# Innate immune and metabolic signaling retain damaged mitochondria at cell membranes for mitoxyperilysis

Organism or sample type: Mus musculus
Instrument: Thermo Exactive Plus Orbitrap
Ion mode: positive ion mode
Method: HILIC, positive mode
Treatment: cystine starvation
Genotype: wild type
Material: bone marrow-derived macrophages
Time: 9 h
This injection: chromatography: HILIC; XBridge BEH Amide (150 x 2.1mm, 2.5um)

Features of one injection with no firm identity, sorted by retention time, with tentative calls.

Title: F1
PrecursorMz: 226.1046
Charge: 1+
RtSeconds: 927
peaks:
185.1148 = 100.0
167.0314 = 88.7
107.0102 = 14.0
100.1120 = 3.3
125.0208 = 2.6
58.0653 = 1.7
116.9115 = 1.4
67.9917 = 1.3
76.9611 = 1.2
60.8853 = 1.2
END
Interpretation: Tentative composition C9H17NNaO4+.
Peak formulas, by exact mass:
  167.0314 C6H8NaO4+ (loss of C3H9N)
  107.0102 C4H4NaO2+ (loss of C5H13NO2)

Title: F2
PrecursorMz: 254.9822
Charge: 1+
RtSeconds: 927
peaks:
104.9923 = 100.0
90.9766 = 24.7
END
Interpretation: Probably not a sample metabolite as such: salt cluster ion, C5H7O6Na4+.

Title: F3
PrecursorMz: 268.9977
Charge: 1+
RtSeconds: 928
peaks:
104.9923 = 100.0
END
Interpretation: Probably not a sample metabolite as such: salt cluster ion, C6H9O6Na4+. A better scan would help confirm this.
